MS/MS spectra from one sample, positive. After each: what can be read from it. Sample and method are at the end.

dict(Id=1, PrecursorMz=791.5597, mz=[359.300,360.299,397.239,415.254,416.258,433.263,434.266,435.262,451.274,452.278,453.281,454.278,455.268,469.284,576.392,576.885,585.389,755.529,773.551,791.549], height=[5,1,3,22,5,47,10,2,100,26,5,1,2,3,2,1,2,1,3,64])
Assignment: Ion formula probably C48H80KO6+. Another ion of the same compound would help confirm this. Estimated probability 0.82. Retention 441 s.
Peaks:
  415.254 C24H40KO3+
  451.274 C24H44KO5+
  791.549 C48H80KO6+ (precursor)

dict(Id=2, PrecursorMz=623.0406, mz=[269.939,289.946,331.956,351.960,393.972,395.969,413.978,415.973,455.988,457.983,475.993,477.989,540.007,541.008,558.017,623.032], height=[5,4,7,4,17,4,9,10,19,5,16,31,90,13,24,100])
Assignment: Reads as inorganic or metal-containing ion. This scan alone may not settle the call. Estimated probability 0.76. Retention 446 s.

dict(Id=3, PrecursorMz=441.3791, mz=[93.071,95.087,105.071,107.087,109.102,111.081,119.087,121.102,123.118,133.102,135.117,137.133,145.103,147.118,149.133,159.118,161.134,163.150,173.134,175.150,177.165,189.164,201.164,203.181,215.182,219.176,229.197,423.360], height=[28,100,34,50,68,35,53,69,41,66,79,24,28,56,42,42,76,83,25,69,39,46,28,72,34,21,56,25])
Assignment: Composition C30H49O2+; not identified further. Likely class: Prenol lipids. This scan alone may not settle the call. Estimated probability 0.93. Retention 463 s.
Peaks:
  93.071 C7H9+
  95.087 C7H11+
  105.071 C8H9+
  107.087 C8H11+
  109.102 C8H13+
  111.081 C7H11O+
  119.087 C9H11+
  121.102 C9H13+
  123.118 C9H15+
  133.102 C10H13+
  135.117 C10H15+
  137.133 C10H17+
  147.118 C11H15+
  149.133 C11H17+
  159.118 C12H15+
  177.165 C13H21+
  189.164 C14H21+
  201.164 C15H21+
  219.176 C15H23O+
  423.360 C30H47O+ (H2O lost)

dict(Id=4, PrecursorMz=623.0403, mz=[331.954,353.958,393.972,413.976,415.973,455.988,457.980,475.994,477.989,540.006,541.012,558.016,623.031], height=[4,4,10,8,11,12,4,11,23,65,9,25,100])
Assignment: Reads as inorganic or metal-containing ion. This scan alone may not settle the call. Estimated probability 0.77. Retention 477 s.

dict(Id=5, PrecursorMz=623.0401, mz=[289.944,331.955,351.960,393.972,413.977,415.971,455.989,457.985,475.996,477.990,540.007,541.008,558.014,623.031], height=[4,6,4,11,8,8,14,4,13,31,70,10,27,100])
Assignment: Reads as inorganic or metal-containing ion. This scan alone may not settle the call. Estimated probability 0.75. Retention 538 s.

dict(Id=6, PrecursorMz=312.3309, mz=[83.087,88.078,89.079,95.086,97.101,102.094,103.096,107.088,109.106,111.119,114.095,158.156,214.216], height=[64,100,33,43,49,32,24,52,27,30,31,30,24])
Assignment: Ion formula probably C20H42NO+. This scan alone may not settle the call. Retention 592 s.

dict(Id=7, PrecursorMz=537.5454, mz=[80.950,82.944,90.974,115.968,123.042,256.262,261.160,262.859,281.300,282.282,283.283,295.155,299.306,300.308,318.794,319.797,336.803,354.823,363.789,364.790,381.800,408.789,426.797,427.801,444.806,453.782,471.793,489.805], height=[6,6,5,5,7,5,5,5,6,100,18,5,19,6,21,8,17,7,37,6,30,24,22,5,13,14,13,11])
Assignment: Reads as inorganic or metal-containing ion. Estimated probability 0.80. Retention 648 s.

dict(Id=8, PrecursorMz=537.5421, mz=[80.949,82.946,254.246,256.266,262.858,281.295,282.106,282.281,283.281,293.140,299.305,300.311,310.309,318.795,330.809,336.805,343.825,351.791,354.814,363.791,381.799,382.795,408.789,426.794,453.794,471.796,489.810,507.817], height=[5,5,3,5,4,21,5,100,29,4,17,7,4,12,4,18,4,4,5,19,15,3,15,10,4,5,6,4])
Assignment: Composition C34H69N2O2+; not identified further. Retention 654 s.

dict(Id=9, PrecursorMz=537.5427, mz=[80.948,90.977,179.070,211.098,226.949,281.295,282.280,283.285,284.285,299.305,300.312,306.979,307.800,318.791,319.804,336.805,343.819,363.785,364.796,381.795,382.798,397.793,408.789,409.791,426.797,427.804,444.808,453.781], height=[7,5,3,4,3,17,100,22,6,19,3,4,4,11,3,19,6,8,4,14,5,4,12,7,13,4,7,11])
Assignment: [M+H]+ of C34H68N2O2; a weak lead is N-[2-(hexadecanoylamino)ethyl]hexadecanamide, CCCCCCCCCCCCCCCC(=O)NCCNC(=O)CCCCCCCCCCCCCCC or something close to it. Likely class: Fatty Acyls. Estimated probability 0.63. Retention 658 s.
Peaks:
  281.295 C18H37N2+
  282.280 C18H36NO+
  299.305 C18H39N2O+
Chance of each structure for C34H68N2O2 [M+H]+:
  63% N-[2-(hexadecanoylamino)ethyl]hexadecanamide, CCCCCCCCCCCCCCCC(=O)NCCNC(=O)CCCCCCCCCCCCCCC
  37% other

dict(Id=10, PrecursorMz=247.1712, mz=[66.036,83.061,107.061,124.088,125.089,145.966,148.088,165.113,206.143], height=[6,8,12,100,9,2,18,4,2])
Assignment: Ion formula probably C16H23O2+. Estimated probability 0.54. Retention 703 s.

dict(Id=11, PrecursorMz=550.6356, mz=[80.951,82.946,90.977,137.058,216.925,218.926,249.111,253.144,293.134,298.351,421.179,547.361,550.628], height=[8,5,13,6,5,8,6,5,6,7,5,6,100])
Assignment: Reads as inorganic or metal-containing ion. This scan alone may not settle the call. Estimated probability 0.64. Retention 709 s.

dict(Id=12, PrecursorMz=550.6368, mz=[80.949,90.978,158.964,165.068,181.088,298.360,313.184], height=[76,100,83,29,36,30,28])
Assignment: Reads as inorganic or metal-containing ion. Estimated probability 0.80. Retention 754 s.

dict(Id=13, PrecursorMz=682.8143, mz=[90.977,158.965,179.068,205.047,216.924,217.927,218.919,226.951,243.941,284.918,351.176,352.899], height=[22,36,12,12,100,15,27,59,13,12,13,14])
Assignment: Reads as inorganic or metal-containing ion. Estimated probability 0.80. Retention 780 s.

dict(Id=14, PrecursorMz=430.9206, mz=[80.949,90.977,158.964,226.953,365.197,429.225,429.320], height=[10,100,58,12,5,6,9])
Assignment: Probably not a sample metabolite as such: salt cluster ion, C6H6O12Na7+. Estimated probability 0.84. Retention 782 s.

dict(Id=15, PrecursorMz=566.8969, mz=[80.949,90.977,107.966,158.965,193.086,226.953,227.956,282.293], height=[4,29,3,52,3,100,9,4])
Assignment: Reads as inorganic or metal-containing ion. Estimated probability 0.80. Retention 786 s.

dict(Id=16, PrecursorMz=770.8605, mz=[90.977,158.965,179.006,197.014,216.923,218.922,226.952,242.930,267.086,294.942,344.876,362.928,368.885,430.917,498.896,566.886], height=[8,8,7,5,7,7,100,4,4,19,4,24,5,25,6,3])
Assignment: Probably not a sample metabolite as such: salt cluster ion, C11H7O18F6Na10+. This scan alone may not settle the call. Estimated probability 0.88. Retention 787 s.

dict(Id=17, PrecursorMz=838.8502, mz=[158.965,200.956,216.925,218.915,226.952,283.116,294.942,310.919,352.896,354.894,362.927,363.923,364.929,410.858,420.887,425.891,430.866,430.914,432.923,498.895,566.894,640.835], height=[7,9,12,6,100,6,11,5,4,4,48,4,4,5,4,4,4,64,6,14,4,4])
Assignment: Probably not a sample metabolite as such: salt cluster ion, C12H8O20F6Na11+. Estimated probability 0.89. Retention 787 s.

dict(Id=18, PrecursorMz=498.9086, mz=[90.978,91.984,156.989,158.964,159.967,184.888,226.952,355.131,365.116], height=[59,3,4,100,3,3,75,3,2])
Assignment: Probably not a sample metabolite as such: salt cluster ion, C7H3O10F6Na6+. Estimated probability 0.96. Retention 789 s.

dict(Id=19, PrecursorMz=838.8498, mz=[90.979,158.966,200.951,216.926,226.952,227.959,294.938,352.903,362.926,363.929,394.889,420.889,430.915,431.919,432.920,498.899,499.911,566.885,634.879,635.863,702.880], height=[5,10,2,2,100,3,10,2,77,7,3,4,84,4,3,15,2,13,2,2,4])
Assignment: Probably not a sample metabolite as such: salt cluster ion, C12H8O20F6Na11+. Estimated probability 0.89. Retention 789 s.

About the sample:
Source: Homo sapiens
MS platform: maXis
Preparation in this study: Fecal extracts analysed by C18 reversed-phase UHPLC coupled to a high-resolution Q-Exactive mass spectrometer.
Clinical group: Crohn's disease
Material: feces
Project: IBD Severity Part 2 Human Samples
